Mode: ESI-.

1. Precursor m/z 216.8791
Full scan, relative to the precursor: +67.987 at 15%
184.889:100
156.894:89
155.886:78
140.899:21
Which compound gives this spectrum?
Reads as inorganic or metal-containing ion. Estimated probability 0.80. Observed at 1047 s. Energy setting: 21.5.

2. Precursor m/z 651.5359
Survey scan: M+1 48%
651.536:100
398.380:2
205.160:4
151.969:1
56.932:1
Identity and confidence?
Tentative composition C43H71O4-. This scan alone may not settle the call. Observed at 1053 s. Energy setting: 21.5.

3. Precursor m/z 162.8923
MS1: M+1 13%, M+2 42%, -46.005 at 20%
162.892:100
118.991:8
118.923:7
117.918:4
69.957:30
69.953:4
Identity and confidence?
Reads as inorganic or metal-containing ion. Estimated probability 0.65. Observed at 1039 s. Energy setting: 21.5.

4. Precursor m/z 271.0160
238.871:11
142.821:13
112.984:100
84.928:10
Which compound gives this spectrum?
Reads as inorganic or metal-containing ion. Estimated probability 0.65. Observed at 1039 s. Energy setting: 21.5.

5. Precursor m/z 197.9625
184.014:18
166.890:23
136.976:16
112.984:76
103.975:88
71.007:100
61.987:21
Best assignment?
Reads as inorganic or metal-containing ion. Estimated probability 0.80. Observed at 1053 s. Energy setting: 21.5.

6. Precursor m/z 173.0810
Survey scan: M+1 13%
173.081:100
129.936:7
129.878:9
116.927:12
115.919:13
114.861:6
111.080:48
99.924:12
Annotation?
Reads as inorganic or metal-containing ion. This scan alone may not settle the call. Estimated probability 0.78. Observed at 1039 s. Energy setting: 21.5.

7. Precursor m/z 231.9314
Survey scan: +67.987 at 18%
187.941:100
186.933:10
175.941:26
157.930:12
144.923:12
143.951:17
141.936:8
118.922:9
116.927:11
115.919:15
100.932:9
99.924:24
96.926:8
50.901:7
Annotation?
Reads as inorganic or metal-containing ion. Estimated probability 0.80. Observed at 1043 s. Energy setting: 21.5.

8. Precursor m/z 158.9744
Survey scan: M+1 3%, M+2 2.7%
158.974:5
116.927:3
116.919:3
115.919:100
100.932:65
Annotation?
Reads as inorganic or metal-containing ion. Estimated probability 0.80. Observed at 1039 s. Energy setting: 21.5.

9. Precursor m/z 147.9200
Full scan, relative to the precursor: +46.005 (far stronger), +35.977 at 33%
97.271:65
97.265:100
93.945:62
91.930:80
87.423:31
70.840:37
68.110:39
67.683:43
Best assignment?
Reads as inorganic or metal-containing ion. This scan alone may not settle the call. Estimated probability 0.78. Observed at 1050 s. Energy setting: 21.5.

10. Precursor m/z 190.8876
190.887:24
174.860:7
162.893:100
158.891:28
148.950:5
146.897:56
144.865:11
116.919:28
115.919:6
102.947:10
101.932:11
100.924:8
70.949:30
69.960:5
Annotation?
Reads as inorganic or metal-containing ion. Estimated probability 0.80. The spectrum may be mixed. Observed at 1039 s. Energy setting: 21.5.

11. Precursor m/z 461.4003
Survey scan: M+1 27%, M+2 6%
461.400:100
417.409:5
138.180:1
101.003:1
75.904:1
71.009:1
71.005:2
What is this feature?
Tentative composition C30H53O3-. Observed at 1039 s. Energy setting: 21.5.

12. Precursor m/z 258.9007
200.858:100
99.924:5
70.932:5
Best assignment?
Reads as inorganic or metal-containing ion. This scan alone may not settle the call. Estimated probability 0.78. Observed at 1040 s. Energy setting: 21.5.

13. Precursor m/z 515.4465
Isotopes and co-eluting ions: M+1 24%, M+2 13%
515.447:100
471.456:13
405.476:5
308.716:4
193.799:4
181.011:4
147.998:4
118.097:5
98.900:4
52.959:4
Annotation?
Tentative composition C34H59O3-. This scan alone may not settle the call. Observed at 1044 s. Energy setting: 21.5.

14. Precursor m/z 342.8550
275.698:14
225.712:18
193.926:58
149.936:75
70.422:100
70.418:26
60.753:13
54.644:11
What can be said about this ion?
Reads as inorganic or metal-containing ion. This scan alone may not settle the call. Estimated probability 0.78. Observed at 1050 s. Energy setting: 21.5.

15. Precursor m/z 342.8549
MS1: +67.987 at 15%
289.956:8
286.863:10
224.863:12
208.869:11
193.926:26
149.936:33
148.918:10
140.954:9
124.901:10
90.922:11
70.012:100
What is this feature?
Reads as inorganic or metal-containing ion. Estimated probability 0.80. Observed at 1040 s. Energy setting: 21.5.

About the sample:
Organism or sample type: Solanum lycopersicum
MS platform: Thermo Q Exactive Plus Orbitrap
Preparation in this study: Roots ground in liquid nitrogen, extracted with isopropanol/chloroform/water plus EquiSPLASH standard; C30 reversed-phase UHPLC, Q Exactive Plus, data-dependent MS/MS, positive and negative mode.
Strain: Moneymaker
Material: roots
Extract: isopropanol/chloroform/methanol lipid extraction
Method: C30 reversed phase, negative mode
Treatment: hypoxia (48 h waterlogging)
Project: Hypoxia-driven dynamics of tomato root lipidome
